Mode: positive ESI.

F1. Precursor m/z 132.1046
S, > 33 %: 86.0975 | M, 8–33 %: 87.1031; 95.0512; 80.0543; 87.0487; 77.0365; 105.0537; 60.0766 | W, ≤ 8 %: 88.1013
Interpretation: Low-mass fragments fit 86.0975 C5H12N+. Commonly read as 86.0975 (leucine or isoleucine immonium), though other structures fit. RT 0.4 min.

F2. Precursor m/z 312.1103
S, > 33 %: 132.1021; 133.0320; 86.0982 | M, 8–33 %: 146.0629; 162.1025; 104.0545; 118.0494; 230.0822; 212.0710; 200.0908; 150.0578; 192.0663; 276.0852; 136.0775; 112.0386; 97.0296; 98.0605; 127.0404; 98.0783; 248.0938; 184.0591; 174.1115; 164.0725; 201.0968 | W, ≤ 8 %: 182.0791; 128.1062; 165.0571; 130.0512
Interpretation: Neutral losses: C6H10O5 to 150.0578, C6H8O6 to 136.0775. Low-mass fragments fit 118.0494 C4H8NO3+, 86.0982 C5H12N+. Commonly read as 86.0982 (leucine or isoleucine immonium), though other structures fit. RT 0.4 min.

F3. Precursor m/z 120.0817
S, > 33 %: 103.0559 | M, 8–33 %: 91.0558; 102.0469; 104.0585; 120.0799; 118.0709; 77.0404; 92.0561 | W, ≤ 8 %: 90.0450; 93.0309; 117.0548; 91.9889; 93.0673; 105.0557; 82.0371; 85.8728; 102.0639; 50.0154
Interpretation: Composition C8H10N+; not identified further. A better scan would help confirm this. RT 0.5 min.
Peak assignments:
  77.0404 = C6H5+ (loss of C2H5N)
  91.0558 = C7H7+ (loss of CH3N)
  103.0559 = C8H7+ (loss of NH3)
  120.0799 = precursor

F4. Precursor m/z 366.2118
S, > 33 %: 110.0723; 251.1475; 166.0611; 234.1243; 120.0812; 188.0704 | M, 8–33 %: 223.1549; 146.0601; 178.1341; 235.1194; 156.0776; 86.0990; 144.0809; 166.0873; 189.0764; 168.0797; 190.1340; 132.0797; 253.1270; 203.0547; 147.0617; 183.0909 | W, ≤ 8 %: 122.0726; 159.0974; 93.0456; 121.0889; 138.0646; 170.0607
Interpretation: Tentatively CC(C)CC(N)C(=O)NC(Cc1cnc[nH]1)C(=O)N1CCCC1C(=O)O or a related isomer (C17H27N5O4, [M+H]+). RT 0.5 min.
Possible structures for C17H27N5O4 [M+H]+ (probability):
  CC(C)CC(N)C(=O)NC(Cc1cnc[nH]1)C(=O)N1CCCC1C(=O)O (0.19)
  CCC(C)C(N)C(=O)NC(Cc1cnc[nH]1)C(=O)N1CCCC1C(=O)O (0.12)
  other (0.69)
Peak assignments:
  93.0456 = C5H5N2+
  110.0723 = C5H8N3+
  120.0812 = C8H10N+
  122.0726 = C6H8N3+
  132.0797 = C9H10N+
  144.0809 = C10H10N+
  146.0601 = C9H8NO+
  156.0776 = C6H10N3O2+
  166.0611 = C7H8N3O2+
  166.0873 = C9H12NO2+
  168.0797 = C12H10N+
  170.0607 = C11H8NO+
  178.1341 = C10H16N3+
  183.0909 = C12H11N2+
  188.0704 = C11H10NO2+
  190.1340 = C11H16N3+
  223.1549 = C11H19N4O+
  234.1243 = C12H16N3O2+
  235.1194 = C11H15N4O2+

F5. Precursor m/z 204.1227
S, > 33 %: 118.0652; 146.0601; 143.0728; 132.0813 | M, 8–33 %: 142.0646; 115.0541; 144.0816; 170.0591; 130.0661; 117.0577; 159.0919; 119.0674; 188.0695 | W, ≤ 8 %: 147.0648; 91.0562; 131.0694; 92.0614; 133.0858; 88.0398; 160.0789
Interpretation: Best ion formula, uncertain: C9H18NO4+. The call may need more than this one scan. RT 0.6 min.
Peak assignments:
  91.0562 = C7H7+
  115.0541 = C9H7+ (loss of H11NO4)

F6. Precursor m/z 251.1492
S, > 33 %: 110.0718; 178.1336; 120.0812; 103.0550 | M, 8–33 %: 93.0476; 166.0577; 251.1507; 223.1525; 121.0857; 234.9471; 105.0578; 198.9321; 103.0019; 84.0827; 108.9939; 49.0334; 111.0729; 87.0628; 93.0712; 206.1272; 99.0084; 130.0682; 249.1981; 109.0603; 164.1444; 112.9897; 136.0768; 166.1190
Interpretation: Ion C12H19N4O2+, likely [M+H]+ of C12H18N4O2; structure open. Class: Carboxylic acids and derivatives. A better scan would help confirm this. RT 0.7 min.
Possible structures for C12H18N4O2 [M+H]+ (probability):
  Cyclo(histidyl-leucyl), CC(C)CC1NC(=O)C(Cc2cnc[nH]2)NC1=O (0.31)
  other (0.69)
Peak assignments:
  84.0827 = C5H10N+
  93.0712 = C7H9+
  103.0550 = C8H7+
  110.0718 = C5H8N3+
  120.0812 = C8H10N+
  136.0768 = C8H10NO+
  164.1444 = C11H18N+ (loss of CHN3O2)
  178.1336 = C10H16N3+ (loss of C2H3NO2)
  206.1272 = C11H16N3O+ (loss of CH3NO)
  251.1507 = precursor

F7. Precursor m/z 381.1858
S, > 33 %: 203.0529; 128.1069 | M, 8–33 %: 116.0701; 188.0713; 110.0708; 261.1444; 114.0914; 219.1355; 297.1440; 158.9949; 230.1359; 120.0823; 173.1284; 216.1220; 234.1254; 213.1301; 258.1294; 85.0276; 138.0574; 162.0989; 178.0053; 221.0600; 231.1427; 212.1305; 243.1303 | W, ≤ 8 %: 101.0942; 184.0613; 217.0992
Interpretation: Best ion formula, uncertain: C15H29N2O9+. The call may need more than this one scan. RT 0.7 min.
Peak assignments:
  85.0276 = C4H5O2+
  114.0914 = C6H12NO+
  116.0701 = C5H10NO2+
  120.0823 = C8H10N+
  128.1069 = C7H14NO+
  158.9949 = C5H3O6+
  173.1284 = C8H17N2O2+
  184.0613 = C8H10NO4+
  188.0713 = C11H10NO2+
  203.0529 = C3H11N2O8+
  212.1305 = C11H18NO3+
  216.1220 = C10H18NO4+
  217.0992 = C12H13N2O2+
  219.1355 = C9H19N2O4+
  261.1444 = C11H21N2O5+
  297.1440 = C14H21N2O5+ (loss of CH8O4)

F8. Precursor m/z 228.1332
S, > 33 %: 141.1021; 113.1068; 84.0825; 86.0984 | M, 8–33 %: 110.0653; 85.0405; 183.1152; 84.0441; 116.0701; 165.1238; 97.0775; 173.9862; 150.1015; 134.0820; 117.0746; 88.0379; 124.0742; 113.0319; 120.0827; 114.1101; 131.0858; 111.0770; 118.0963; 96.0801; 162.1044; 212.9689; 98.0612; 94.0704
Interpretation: Ion C10H18N3O3+, likely [M+H]+ of C10H17N3O3; structure open. A better scan would help confirm this. RT 0.8 min.
Possible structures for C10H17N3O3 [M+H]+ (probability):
  CC(C)CC1NC(=O)C(CC(N)=O)NC1=O (0.12)
  Cordycedipeptide A, CCC(C)C1NC(=O)C(CC(N)=O)NC1=O (0.12)
  other (0.76)
Peak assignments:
  84.0441 = C4H6NO+
  84.0825 = C5H10N+
  85.0405 = C3H5N2O+
  86.0984 = C5H12N+
  88.0379 = C3H6NO2+
  96.0801 = C6H10N+
  97.0775 = C5H9N2+
  98.0612 = C5H8NO+
  113.1068 = C6H13N2+
  116.0701 = C5H10NO2+
  118.0963 = C4H12N3O+
  120.0827 = C8H10N+
  134.0820 = C5H12NO3+ (loss of C5H6N2)
  141.1021 = C7H13N2O+ (loss of C3H5NO2)
  150.1015 = C8H12N3+ (loss of C2H6O3)
  162.1044 = C9H12N3+ (loss of CH6O3)
  183.1152 = C9H15N2O2+ (loss of CH3NO)

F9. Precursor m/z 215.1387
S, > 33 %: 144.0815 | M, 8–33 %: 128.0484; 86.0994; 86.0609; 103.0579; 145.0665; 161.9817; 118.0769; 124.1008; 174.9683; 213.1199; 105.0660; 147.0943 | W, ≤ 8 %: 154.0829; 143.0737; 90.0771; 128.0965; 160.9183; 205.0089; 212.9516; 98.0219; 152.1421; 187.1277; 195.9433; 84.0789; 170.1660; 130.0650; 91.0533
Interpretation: Ranked ion formulas (unconfirmed): C10H19N2O3+ (score 0.14, explains 47%). Low-mass fragments fit 86.0609 C4H8NO+. RT 1.6 min.

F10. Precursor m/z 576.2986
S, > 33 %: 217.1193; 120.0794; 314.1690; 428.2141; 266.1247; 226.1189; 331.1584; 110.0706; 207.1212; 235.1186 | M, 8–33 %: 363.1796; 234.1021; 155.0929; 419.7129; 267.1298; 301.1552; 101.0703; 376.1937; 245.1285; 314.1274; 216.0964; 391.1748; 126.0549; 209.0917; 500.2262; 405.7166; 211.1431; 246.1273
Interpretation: Low-mass fragments fit 101.0703 C4H9N2O+. RT 3.3 min.

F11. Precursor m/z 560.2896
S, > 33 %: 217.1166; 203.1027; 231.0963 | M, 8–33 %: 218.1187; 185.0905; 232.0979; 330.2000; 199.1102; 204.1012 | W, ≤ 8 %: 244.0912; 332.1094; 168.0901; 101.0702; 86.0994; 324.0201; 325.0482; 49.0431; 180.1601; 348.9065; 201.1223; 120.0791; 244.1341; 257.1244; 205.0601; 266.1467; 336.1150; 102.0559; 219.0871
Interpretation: Ion C24H42N5O10+, likely [M+H]+ of C24H41N5O10; structure open. Class: Polypeptides. A better scan would help confirm this. RT 3.4 min.
Possible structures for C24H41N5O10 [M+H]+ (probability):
  CCC(C)C(NC(=O)C(CCC(=O)O)NC(=O)C(N)C(C)O)C(=O)N1CCCC1C(=O)NC(C(=O)O)C(C)O (in silico) (0.11)
  CC(C)CC(NC(=O)C(CCC(=O)O)NC(=O)C(N)C(C)O)C(=O)N1CCCC1C(=O)NC(C(=O)O)C(C)O (in silico) (0.07)
  other (0.82)
Peak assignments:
  101.0702 = C4H9N2O+
  102.0559 = C4H8NO2+
  203.1027 = C8H15N2O4+
  244.1341 = C15H18NO2+
  266.1467 = C8H20N5O5+
  336.1150 = C10H18N5O8+

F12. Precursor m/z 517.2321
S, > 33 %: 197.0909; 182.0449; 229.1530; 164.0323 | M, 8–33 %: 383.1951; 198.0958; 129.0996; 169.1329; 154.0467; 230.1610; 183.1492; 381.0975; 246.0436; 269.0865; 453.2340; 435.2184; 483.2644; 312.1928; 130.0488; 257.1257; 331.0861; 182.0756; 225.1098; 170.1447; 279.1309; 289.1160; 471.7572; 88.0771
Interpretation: Low-mass fragments fit 88.0771 C4H10NO+. RT 3.6 min.

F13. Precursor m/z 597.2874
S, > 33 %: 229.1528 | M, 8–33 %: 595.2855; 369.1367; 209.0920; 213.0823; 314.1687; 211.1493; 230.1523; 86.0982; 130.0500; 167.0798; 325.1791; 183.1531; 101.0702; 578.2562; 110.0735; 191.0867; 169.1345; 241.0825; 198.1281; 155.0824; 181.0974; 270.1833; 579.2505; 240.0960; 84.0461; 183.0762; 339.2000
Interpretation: Ion C26H41N6O10+, likely [M+H]+ of C26H40N6O10; structure open. A better scan would help confirm this. RT 3.8 min.
Peak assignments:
  84.0461 = C4H6NO+
  86.0982 = C5H12N+
  101.0702 = C4H9N2O+
  130.0500 = C5H8NO3+
  155.0824 = C7H11N2O2+
  169.1345 = C9H17N2O+
  181.0974 = C9H13N2O2+
  183.0762 = C8H11N2O3+
  191.0867 = C15H11+
  198.1281 = C14H16N+
  209.0920 = C10H13N2O3+
  211.1493 = C16H19+
  213.0823 = C4H13N4O6+
  229.1528 = C11H21N2O3+
  369.1367 = C10H21N6O9+

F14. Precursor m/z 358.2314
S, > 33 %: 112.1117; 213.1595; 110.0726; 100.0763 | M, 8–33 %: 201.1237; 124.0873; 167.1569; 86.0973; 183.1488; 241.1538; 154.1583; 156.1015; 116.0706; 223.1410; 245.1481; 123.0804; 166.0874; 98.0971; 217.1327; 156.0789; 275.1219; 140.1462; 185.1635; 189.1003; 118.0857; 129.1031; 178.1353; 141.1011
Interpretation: Low-mass fragments fit 154.1583 C10H20N+, 118.0857 C5H12NO2+, 116.0706 C5H10NO2+, 112.1117 C7H14N+, 98.0971 C6H12N+, 86.0973 C5H12N+. Commonly read as 86.0973 (leucine or isoleucine immonium), though other structures fit. RT 4.0 min.

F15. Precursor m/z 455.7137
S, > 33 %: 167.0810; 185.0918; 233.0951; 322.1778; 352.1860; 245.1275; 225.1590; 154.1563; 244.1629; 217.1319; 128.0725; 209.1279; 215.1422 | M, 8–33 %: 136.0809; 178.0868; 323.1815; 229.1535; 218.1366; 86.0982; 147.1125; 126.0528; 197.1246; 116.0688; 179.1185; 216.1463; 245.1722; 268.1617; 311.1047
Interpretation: Low-mass fragments fit 86.0982 C5H12N+. Commonly read as 86.0982 (leucine or isoleucine immonium), though other structures fit. RT 4.0 min.

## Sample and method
Species: Staphylococcus aureus
MS platform: maxis
Preparation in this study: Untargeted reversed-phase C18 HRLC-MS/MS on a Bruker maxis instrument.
Sample: medium: RPMI
Study: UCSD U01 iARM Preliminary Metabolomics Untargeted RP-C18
Tags: UCSD U01
